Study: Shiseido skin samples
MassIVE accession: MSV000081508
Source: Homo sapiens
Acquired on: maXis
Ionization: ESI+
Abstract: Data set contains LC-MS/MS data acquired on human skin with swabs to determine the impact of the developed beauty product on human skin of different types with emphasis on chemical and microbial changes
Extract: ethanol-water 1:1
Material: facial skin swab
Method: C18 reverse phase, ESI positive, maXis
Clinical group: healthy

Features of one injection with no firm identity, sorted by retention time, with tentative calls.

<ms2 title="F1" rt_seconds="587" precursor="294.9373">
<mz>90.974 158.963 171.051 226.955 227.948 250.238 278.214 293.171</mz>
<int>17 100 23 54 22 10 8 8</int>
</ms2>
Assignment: Probably not a sample metabolite as such: salt cluster ion, C4O4F6Na3+.

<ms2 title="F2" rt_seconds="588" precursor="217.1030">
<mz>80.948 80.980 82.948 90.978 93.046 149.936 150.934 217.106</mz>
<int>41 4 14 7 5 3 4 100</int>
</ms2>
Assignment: Likely inorganic or metal-containing ion.

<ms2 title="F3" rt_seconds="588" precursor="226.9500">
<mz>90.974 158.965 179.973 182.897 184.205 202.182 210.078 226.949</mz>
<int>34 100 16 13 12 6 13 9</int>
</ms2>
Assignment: Probably not a sample metabolite as such: salt cluster ion, C3HO4F3Na3+. This scan alone may not settle the call.

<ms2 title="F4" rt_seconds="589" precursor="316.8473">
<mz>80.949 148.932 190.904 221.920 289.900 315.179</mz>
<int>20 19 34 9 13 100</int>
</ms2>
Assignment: Likely inorganic or metal-containing ion.

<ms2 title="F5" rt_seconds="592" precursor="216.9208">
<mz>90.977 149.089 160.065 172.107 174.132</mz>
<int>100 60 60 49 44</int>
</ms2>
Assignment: Probably not a sample metabolite as such: salt cluster ion, C2H2O4ClNa4+. This scan alone may not settle the call.

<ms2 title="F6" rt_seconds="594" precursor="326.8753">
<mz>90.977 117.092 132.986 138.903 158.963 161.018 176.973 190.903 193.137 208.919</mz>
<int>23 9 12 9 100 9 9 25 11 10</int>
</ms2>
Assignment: Likely inorganic or metal-containing ion. This scan alone may not settle the call.

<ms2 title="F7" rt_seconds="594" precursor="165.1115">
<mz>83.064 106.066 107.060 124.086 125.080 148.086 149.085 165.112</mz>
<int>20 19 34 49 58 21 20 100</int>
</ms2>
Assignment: Composition C8H13N4+; not identified further.
Fragment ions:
106.066 C7H8N+ loss of CH5N3
107.060 C6H7N2+ loss of C2H6N2
124.086 C6H10N3+ loss of C2H3N
148.086 C8H10N3+ loss of NH3

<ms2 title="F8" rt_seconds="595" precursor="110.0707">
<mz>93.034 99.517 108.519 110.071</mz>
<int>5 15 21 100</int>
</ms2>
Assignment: Best ion formula, uncertain: C5H8N3+. This scan alone may not settle the call.

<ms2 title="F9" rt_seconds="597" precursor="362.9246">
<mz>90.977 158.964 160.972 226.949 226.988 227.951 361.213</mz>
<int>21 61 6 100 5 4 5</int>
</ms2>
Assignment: Likely inorganic or metal-containing ion.

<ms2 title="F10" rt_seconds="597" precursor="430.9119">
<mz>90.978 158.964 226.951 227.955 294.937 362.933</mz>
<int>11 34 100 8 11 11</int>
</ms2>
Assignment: Likely inorganic or metal-containing ion.

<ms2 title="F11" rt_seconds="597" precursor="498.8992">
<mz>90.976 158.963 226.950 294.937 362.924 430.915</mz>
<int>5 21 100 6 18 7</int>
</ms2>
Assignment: Likely inorganic or metal-containing ion.

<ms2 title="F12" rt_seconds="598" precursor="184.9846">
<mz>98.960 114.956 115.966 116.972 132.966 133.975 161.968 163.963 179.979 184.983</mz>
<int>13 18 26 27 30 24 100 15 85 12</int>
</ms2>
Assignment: Likely inorganic or metal-containing ion.

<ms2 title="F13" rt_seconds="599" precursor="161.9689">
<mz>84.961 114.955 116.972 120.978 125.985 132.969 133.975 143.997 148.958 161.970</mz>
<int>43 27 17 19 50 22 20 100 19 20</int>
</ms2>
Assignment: Likely inorganic or metal-containing ion.

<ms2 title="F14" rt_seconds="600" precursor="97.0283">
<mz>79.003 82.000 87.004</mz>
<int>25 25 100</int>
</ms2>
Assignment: Best ion formula, uncertain: C5H5O2+. Some main peaks are unassigned, so the spectrum may be mixed.

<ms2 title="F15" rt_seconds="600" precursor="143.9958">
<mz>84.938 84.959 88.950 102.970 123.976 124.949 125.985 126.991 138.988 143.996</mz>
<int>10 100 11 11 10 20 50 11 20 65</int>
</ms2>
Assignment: Likely inorganic or metal-containing ion.

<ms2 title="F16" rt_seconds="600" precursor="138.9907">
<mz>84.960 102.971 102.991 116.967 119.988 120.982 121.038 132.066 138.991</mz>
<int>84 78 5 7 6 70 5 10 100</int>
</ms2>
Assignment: Probably not a sample metabolite as such: calcium adduct ion, CaCH7O5+.
